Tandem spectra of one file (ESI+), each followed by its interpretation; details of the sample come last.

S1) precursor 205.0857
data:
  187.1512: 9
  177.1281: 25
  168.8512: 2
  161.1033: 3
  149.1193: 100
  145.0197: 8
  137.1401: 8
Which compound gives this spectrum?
Tentative composition C12H13O3+. A better scan would help confirm this. Much of the strong signal is not assigned to this ion. Elutes at 9.8 min.

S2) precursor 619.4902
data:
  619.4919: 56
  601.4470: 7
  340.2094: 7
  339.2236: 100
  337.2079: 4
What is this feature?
Tentative composition C36H68NaO6+. A better scan would help confirm this. Much of the strong signal is not assigned to this ion. Elutes at 9.8 min.

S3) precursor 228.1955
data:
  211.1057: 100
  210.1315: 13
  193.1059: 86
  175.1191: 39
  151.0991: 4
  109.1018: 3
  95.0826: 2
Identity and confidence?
Tentative composition C13H26NO2+. A better scan would help confirm this. Much of the strong signal is not assigned to this ion. Elutes at 9.9 min.

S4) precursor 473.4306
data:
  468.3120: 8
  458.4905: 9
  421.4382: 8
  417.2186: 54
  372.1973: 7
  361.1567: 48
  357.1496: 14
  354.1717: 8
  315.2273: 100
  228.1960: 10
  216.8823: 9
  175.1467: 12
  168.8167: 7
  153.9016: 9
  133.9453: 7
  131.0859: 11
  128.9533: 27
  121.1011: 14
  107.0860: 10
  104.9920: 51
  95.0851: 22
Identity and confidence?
Low-mass fragments fit 131.0859 C10H11+, 121.1011 C9H13+, 107.0860 C8H11+, 95.0851 C7H11+. Elutes at 9.9 min.

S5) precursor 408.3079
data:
  408.3052: 28  # C22H43NNaO4+ precursor
  390.2982: 12  # C22H41NNaO3+ (loss of H2O)
  334.2708: 100  # C19H37NNaO2+ (loss of C3H6O2)
  268.8911: 7
  268.1779: 17
  267.1761: 76
  266.1725: 67  # C13H25NNaO3+
  250.1785: 58  # C13H25NNaO2+
  249.1653: 37
  248.1617: 38  # C13H23NNaO2+
  239.7247: 3
  238.7516: 3
  221.1752: 6  # C11H25O4+
  206.1520: 6  # C11H21NNaO+
  178.1190: 5
  164.9192: 5
  164.1052: 4  # C8H15NNaO+
  160.8136: 3
  150.0881: 5  # C7H13NNaO+
  137.0184: 27
  128.9535: 9
  122.0574: 3
What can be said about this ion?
Tentative composition C22H43NNaO4+. This ion alone may not settle the call. (p = 0.69). Elutes at 9.9 min.

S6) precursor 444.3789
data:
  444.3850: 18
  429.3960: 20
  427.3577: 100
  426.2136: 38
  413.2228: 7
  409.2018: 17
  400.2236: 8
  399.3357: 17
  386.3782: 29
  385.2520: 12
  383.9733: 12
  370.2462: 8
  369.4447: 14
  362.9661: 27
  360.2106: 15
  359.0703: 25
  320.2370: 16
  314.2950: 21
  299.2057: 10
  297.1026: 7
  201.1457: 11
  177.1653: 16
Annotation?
Likely siloxane background ion. A better scan would help confirm this. (p = 0.93). Elutes at 10.0 min.

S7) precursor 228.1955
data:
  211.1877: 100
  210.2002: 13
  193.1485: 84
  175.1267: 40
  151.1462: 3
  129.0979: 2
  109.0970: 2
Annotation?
Tentative composition C13H26NO2+. A better scan would help confirm this. Much of the strong signal is not assigned to this ion. Elutes at 10.0 min.

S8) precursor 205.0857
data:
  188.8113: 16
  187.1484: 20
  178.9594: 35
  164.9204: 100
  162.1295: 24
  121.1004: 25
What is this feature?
Likely inorganic or metal-containing ion. A better scan would help confirm this. (p = 0.78). Elutes at 10.1 min.

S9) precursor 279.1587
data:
  262.1815: 3
  261.2209: 5
  223.1712: 3
  209.1541: 3
  195.1385: 3
  177.1289: 2
  173.1313: 3
  151.1473: 2
  149.0233: 100  # C8H5O3+
  137.1329: 4
  123.1171: 8  # C9H15+
  109.1009: 6  # C8H13+
  95.0852: 10  # C7H11+
What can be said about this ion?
[M+H]+ of C16H22O4; a weak lead is Dibutyl phthalate, CCCCOC(=O)c1ccccc1C(=O)OCCCC or something close to it. Likely class: Benzene and substituted derivatives. (p = 0.50). Elutes at 10.1 min.
Structure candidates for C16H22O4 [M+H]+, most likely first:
- Dibutyl phthalate, CCCCOC(=O)c1ccccc1C(=O)OCCCC: 50%
- Diisobutyl phthalate, CC(C)COC(=O)c1ccccc1C(=O)OCC(C)C: 7%
- MEHP, CCCCC(CC)COC(=O)c1ccccc1C(=O)O: 5%
- none of these: 38%

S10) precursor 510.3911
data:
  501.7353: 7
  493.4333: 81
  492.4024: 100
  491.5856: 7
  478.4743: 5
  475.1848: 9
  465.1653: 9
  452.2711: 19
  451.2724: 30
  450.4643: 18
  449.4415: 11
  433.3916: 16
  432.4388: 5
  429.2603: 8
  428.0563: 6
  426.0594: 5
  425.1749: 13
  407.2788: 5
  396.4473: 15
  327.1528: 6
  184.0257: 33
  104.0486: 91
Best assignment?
Tentative composition C26H57NO6P+. Much of the strong signal is not assigned to this ion. Elutes at 10.1 min.

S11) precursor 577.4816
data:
  559.4716: 90  # C36H63O4+ (loss of H2O)
  541.4613: 36  # C36H61O3+ (loss of 2 H2O)
  523.4512: 15  # C36H59O2+ (loss of 3 H2O)
  463.3792: 10  # C29H51O4+
  405.3724: 16  # C27H49O2+
  391.3567: 12  # C26H47O2+
  325.2067: 12
  324.2036: 6
  297.2030: 100
  296.1714: 10
  295.1874: 12
  279.2318: 12  # C18H31O2+
  171.1016: 11  # C9H15O3+
  137.1327: 6  # C10H17+
  135.1166: 7  # C10H15+
  125.0959: 15  # C8H13O+
  123.1170: 9  # C9H15+
  121.1011: 8  # C9H13+
  109.1010: 16  # C8H13+
  107.0851: 6  # C8H11+
  97.1009: 14  # C7H13+
  95.0852: 18  # C7H11+
Best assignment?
Ion C36H65O5+, likely [M+H]+ of C36H64O5; structure open. (p = 0.74). Elutes at 10.2 min.

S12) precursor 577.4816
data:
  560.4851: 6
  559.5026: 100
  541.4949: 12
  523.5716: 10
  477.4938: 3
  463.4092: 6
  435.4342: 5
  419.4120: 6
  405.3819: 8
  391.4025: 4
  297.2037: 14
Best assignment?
Tentative composition C36H65O5+. A better scan would help confirm this. Much of the strong signal is not assigned to this ion. Elutes at 10.3 min.

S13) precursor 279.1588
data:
  261.2201: 3
  223.1662: 2
  220.9703: 4
  209.1531: 2
  149.0232: 100  # C8H5O3+
  137.1320: 4  # C10H17+
  123.1170: 7  # C9H15+
  109.1012: 8  # C8H13+
  95.0855: 9  # C7H11+
Annotation?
[M+H]+ of C16H22O4; a weak lead is Dibutyl phthalate, CCCCOC(=O)c1ccccc1C(=O)OCCCC or something close to it. Likely class: Benzene and substituted derivatives. (p = 0.51). Elutes at 10.3 min.
Structure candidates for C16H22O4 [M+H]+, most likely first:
- Dibutyl phthalate, CCCCOC(=O)c1ccccc1C(=O)OCCCC: 51%
- Diisobutyl phthalate, CC(C)COC(=O)c1ccccc1C(=O)OCC(C)C: 7%
- MEHP, CCCCC(CC)COC(=O)c1ccccc1C(=O)O: 5%
- none of these: 37%

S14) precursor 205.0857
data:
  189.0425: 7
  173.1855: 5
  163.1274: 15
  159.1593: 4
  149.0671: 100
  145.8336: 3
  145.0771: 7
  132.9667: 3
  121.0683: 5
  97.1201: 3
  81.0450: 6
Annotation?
Tentative composition C12H13O3+. A better scan would help confirm this. Much of the strong signal is not assigned to this ion. Elutes at 10.4 min.

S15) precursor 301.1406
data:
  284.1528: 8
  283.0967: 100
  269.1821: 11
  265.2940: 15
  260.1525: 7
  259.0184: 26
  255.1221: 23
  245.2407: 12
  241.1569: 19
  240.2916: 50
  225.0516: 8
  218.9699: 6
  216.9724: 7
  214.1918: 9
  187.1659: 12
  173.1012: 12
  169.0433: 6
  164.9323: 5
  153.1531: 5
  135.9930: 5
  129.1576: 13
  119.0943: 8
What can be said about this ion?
Tentative composition C16H22NaO4+. Much of the strong signal is not assigned to this ion. Elutes at 10.4 min.

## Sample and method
Source: Homo sapiens
MS platform: LTQ Velos ETD
Preparation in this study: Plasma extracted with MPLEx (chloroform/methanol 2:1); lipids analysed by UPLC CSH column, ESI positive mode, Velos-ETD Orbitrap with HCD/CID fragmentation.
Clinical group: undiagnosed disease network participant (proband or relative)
Material: blood plasma
Method: LC-MS/MS lipidomics, positive mode
Data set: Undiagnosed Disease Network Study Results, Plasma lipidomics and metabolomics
